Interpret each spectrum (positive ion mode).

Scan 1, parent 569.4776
83.087; 10
95.086; 9 <C7H11+>
97.102; 15 <C7H13+>
111.116; 11 <C8H15+>
135.116; 13 <C10H15+>
137.131; 15
145.085; 22 <C7H13O3+>
179.142; 9 <C12H19O+>
217.196; 21
235.203; 42
245.227; 11 <C18H29+>
253.216; 100 <C16H29O2+>
254.219; 14
263.237; 25 <C18H31O+>
271.226; 91 <C16H31O3+>
272.231; 15
281.247; 75 <C18H33O2+>
282.251; 15
299.257; 57 <C18H35O3+>
300.262; 9
341.305; 9 <C21H41O3+>
569.478; 30 <precursor>
ID: Ion formula probably C34H65O6+. Retention 10.1 min.

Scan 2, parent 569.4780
83.086; 13 <C6H11+>
97.100; 12 <C7H13+>
111.116; 10
123.118; 9
133.100; 9 <C10H13+>
135.115; 12
145.085; 11 <C7H13O3+>
147.116; 15 <C11H15+>
161.132; 11 <C12H17+>
217.195; 19 <C16H25+>
235.205; 32 <C16H27O+>
245.225; 13 <C18H29+>
253.215; 97 <C16H29O2+>
254.220; 20
263.238; 28
271.226; 98 <C16H31O3+>
272.230; 14
281.246; 100 <C18H33O2+>
282.250; 21
299.258; 72 <C18H35O3+>
300.259; 14
569.482; 22 <precursor>
ID: Ion formula probably C34H65O6+. Retention 10.1 min.

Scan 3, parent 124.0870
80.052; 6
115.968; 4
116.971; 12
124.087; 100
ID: Ion formula probably C6H10N3+. This scan alone may not settle the call. Retention 10.2 min.

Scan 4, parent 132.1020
86.096; 74 <C5H12N+>
87.098; 5
98.008; 4
109.003; 5
113.959; 6
114.966; 5
132.102; 100 <precursor>
ID: [M+H]+ of C6H13NO2; a weak lead is Leucine, CC(C)CC(N)C(=O)O or something close to it. Retention 10.2 min.
Structure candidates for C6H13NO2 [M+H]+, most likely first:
  Leucine, CC(C)CC(N)C(=O)O, p=64%
  Isoleucine, CCC(C)C(N)C(=O)O, p=5%
  not listed, p=31%

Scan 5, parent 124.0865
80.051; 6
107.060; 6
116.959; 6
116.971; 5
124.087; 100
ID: Ion C6H10N3+, likely [M+H]+ of C6H9N3; structure open. Retention 10.2 min.

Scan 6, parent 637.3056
147.116; 4 <C11H15+>
175.018; 3
239.046; 4 <C11H12O4P+>
295.110; 3
337.024; 35
393.086; 29 <C15H23O8P2+>
469.115; 6 <C21H27O8P2+>
525.182; 26
526.182; 8
581.243; 70 <C29H43O8P2+>
582.246; 28
583.247; 8
634.485; 5
637.304; 100 <precursor>
ID: Ion formula probably C33H51O8P2+. Retention 10.2 min.
Structure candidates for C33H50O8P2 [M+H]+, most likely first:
  CC(C)(C)c1ccc(OP2(=O)OCC3(CO2)COP(=O)(Oc2ccc(C(C)(C)C)cc2C(C)(C)C)OC3)c(C(C)(C)C)c1, p=47%
  not listed, p=53%

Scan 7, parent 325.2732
83.090; 6
95.086; 6 <C7H11+>
99.080; 34 <C6H11O+>
121.098; 4
137.133; 4 <C10H17+>
139.987; 10
147.116; 12 <C11H15+>
153.128; 16 <C10H17O+>
163.112; 5 <C11H15O+>
165.129; 15
181.153; 5
185.220; 4
243.213; 6
251.246; 4
261.225; 11
262.221; 5
266.244; 5
279.231; 100 <C18H31O2+>
280.236; 26
307.257; 5
308.265; 6
325.273; 37 <precursor>
ID: A weak lead: FA 20:2;O, C20H36O3, [M+H]+. This scan alone may not settle the call. Retention 10.3 min.

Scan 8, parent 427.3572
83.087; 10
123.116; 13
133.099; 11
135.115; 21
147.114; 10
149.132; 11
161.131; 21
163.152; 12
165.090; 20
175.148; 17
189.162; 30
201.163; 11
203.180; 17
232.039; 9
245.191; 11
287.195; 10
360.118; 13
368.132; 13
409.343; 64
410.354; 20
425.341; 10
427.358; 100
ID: Ion formula probably C29H47O2+. Retention 10.3 min.

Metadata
Source: Mus musculus
MS platform: maXis
Preparation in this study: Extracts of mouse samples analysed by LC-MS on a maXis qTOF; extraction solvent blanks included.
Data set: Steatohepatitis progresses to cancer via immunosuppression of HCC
